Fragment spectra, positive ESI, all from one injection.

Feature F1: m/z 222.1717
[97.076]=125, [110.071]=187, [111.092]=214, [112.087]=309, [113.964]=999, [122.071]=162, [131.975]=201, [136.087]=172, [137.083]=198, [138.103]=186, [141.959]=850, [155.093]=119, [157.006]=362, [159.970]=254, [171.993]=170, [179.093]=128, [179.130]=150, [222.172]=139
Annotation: Tentative composition C11H20N5+. This spectrum alone may not be enough to confirm it. Some main peaks are unassigned, so the spectrum may be mixed. Elutes at 7.9 min.

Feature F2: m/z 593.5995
[60.967]=27, [72.946]=32, [85.048]=36, [93.028]=31, [221.986]=34, [295.345]=42, [309.327]=272 [C20H41N2+], [310.311]=999 [C20H40NO+], [311.315]=206, [327.337]=200 [C20H43N2O+], [328.340]=61, [433.259]=35, [523.959]=35, [537.751]=38
Annotation: Tentative composition C38H77N2O2+. This spectrum alone may not be enough to confirm it. Estimated probability 0.82. Elutes at 8.0 min.
Structure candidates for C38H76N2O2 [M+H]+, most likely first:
CCCCCCCCCCCCCCCCCC(=O)NCCNC(=O)CCCCCCCCCCCCCCCCC, p=0.52
N-(2-aminoethyl)-N-octadecanoyloctadecanamide, CCCCCCCCCCCCCCCCCC(=O)N(CCN)C(=O)CCCCCCCCCCCCCCCCC, p=0.03
other, p=0.45

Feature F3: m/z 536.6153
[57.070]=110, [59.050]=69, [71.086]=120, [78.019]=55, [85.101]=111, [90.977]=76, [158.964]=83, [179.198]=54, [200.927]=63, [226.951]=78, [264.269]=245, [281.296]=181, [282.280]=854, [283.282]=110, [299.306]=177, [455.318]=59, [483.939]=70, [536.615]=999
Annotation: Low-mass fragments fit 85.101 C6H13+, 71.086 C5H11+, 59.050 C3H7O+, 57.070 C4H9+. Elutes at 8.0 min.

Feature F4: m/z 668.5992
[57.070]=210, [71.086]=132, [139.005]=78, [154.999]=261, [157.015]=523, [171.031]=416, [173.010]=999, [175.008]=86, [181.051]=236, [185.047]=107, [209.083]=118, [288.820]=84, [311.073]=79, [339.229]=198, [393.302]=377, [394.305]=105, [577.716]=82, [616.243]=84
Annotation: Low-mass fragments fit 71.086 C5H11+, 57.070 C4H9+. Elutes at 8.0 min.

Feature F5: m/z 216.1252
[97.076]=196 [C5H9N2+], [107.061]=155 [C6H7N2+], [110.072]=135 [C5H8N3+], [133.064]=193 [C7H7N3+•], [134.072]=576 [C7H8N3+], [135.067]=184 [C6H7N4+], [135.080]=136 [C7H9N3+•], [149.083]=125 [C7H9N4+], [158.072]=160 [C9H8N3+], [163.098]=145 [C8H11N4+], [173.083]=352 [C9H9N4+], [174.091]=999 [C9H10N4+•], [175.099]=617 [C9H11N4+], [176.094]=344 [C8H10N5+], [176.106]=238 [C9H12N4+•], [188.106]=143 [C10H12N4+•], [200.106]=299 [C11H12N4+•], [216.125]=689 [precursor]
Annotation: Tentative composition C11H14N5+. This spectrum alone may not be enough to confirm it. Estimated probability 0.80. Elutes at 8.1 min.

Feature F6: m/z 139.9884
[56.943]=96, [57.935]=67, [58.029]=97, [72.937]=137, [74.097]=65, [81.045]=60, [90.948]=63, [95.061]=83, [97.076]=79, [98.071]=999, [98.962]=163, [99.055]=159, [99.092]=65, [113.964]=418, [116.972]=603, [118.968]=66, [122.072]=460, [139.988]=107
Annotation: No annotation. Elutes at 8.2 min.

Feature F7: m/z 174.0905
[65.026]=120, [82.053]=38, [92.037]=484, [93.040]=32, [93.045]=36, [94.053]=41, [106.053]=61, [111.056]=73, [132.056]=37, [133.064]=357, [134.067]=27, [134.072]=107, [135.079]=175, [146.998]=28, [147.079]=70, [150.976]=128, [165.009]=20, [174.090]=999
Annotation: Precursor loses HCN to 147.079. Low-mass fragments fit 134.072 C7H8N3+, 132.056 C7H6N3+. Elutes at 8.3 min.

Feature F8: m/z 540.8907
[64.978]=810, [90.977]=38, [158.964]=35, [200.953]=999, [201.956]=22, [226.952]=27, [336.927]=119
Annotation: Reads as inorganic or metal-containing ion. Estimated probability 0.80. Elutes at 8.3 min.

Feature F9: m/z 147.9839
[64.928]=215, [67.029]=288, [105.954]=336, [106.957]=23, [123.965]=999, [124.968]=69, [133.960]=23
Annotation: Reads as inorganic or metal-containing ion. Estimated probability 0.80. Elutes at 8.3 min.

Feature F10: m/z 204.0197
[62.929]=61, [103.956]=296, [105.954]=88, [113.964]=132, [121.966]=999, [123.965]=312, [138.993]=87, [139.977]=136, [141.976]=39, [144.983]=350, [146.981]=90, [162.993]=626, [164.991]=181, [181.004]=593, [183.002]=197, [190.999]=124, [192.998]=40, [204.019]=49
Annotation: Probably not a sample metabolite as such: iron adduct ion, FeC5H12N2O3+. Estimated probability 0.92. Elutes at 8.3 min.

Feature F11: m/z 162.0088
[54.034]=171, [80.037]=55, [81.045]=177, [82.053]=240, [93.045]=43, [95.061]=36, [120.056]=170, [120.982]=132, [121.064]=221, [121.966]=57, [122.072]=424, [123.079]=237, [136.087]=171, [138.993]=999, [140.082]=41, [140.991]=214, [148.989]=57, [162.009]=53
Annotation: Precursor loses SO3 to 82.053. Low-mass fragments fit 54.034 C3H4N+. Elutes at 8.3 min.

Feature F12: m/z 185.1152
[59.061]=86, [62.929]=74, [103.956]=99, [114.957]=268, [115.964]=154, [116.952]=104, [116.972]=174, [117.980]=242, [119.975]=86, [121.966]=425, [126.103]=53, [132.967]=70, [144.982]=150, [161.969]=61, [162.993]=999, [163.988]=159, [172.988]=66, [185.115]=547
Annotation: Low-mass fragments fit 126.103 C6H12N3+. Elutes at 8.3 min.

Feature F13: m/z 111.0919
[54.034]=26 [C3H4N+], [68.050]=65 [C4H6N+], [69.045]=182 [C3H5N2+], [70.053]=46, [70.066]=284 [C4H8N+], [71.061]=57 [C3H7N2+], [77.999]=76, [78.999]=27, [83.061]=135 [C4H7N2+], [85.076]=84 [C4H9N2+], [87.004]=190, [88.004]=290, [89.002]=135, [94.065]=17 [C6H8N+], [95.061]=73 [C5H7N2+], [97.010]=58, [98.007]=24, [111.092]=999 [precursor]
Annotation: Ion formula C6H11N2+; adduct and structure open. Estimated probability 1.00. Elutes at 8.3 min.

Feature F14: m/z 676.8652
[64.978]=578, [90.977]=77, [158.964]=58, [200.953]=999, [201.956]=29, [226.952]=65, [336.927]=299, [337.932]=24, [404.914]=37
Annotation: Reads as inorganic or metal-containing ion. Estimated probability 0.80. Elutes at 8.3 min.

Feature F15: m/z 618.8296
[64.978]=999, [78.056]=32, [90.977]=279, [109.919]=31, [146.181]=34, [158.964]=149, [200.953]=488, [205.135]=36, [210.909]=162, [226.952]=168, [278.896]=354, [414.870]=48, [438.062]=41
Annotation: Reads as inorganic or metal-containing ion. Estimated probability 0.80. Elutes at 8.4 min.

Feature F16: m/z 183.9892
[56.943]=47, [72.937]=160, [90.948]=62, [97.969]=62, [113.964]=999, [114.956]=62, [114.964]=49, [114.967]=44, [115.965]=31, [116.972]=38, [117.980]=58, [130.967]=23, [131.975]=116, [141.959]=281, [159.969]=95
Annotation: Reads as inorganic or metal-containing ion. Estimated probability 0.80. Elutes at 8.5 min.

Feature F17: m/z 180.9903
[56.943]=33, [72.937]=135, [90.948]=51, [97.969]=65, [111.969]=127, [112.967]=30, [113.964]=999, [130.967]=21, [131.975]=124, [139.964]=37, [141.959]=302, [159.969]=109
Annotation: Reads as inorganic or metal-containing ion. Estimated probability 0.80. Elutes at 8.6 min.

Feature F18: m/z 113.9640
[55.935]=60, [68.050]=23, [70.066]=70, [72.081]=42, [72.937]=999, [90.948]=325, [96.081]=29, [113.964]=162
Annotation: Probably not a sample metabolite as such: iron adduct ion, FeC2H4NO+. Estimated probability 0.97. Elutes at 8.8 min.

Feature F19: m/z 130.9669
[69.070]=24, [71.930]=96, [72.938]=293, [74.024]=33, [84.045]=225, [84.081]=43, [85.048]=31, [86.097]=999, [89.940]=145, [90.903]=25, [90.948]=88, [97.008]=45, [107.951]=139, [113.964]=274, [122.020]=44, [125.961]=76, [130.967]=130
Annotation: Probably not a sample metabolite as such: iron adduct ion, FeC2H5NO2+. Estimated probability 0.97. Elutes at 9.1 min.

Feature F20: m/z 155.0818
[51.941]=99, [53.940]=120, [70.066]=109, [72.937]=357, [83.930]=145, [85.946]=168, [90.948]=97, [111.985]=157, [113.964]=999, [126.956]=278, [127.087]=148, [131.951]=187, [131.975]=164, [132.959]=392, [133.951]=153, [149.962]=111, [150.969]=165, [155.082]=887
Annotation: Likely formula C7H10N2O2 ([M+H]+, ion C7H11N2O2+). Some main peaks are unassigned, so the spectrum may be mixed. Elutes at 9.2 min.

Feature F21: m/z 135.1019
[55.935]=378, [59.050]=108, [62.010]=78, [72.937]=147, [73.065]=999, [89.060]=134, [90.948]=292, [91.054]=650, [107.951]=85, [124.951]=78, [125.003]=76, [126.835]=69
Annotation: [M+H]+ of C6H14O3; a weak lead is 2-(2-Ethoxyethoxy)ethanol, CCOCCOCCO or something close to it. Elutes at 9.6 min.

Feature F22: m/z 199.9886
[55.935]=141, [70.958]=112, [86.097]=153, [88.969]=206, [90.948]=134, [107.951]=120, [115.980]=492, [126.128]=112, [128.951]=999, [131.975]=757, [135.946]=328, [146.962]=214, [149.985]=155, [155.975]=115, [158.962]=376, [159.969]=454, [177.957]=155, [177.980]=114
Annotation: Reads as inorganic or metal-containing ion. Estimated probability 0.80. Elutes at 9.7 min.

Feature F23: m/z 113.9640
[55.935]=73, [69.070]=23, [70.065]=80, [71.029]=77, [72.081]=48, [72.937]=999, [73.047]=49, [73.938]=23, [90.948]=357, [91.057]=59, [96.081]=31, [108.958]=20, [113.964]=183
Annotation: Probably not a sample metabolite as such: iron adduct ion, FeC2H4NO+. Estimated probability 0.97. Elutes at 9.8 min.

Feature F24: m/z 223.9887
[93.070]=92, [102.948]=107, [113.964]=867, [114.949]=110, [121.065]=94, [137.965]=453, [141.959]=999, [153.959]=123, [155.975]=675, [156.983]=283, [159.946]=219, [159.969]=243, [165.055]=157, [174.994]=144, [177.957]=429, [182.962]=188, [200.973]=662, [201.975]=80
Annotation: Reads as inorganic or metal-containing ion. Estimated probability 0.80. Elutes at 9.9 min.

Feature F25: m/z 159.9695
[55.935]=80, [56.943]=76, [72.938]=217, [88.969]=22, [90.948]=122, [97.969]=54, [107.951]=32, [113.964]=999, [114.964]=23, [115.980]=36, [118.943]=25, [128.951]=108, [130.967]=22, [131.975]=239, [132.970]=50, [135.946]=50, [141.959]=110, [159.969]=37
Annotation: Reads as inorganic or metal-containing ion. Estimated probability 0.80. Elutes at 9.9 min.

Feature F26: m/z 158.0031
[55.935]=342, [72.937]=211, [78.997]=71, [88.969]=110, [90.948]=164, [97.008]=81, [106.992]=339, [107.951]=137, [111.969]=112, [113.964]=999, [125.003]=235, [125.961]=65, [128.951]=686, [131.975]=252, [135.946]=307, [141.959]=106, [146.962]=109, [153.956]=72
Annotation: Reads as inorganic or metal-containing ion. Estimated probability 0.80. Elutes at 10.0 min.

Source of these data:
Acquired on: Q Exactive
Run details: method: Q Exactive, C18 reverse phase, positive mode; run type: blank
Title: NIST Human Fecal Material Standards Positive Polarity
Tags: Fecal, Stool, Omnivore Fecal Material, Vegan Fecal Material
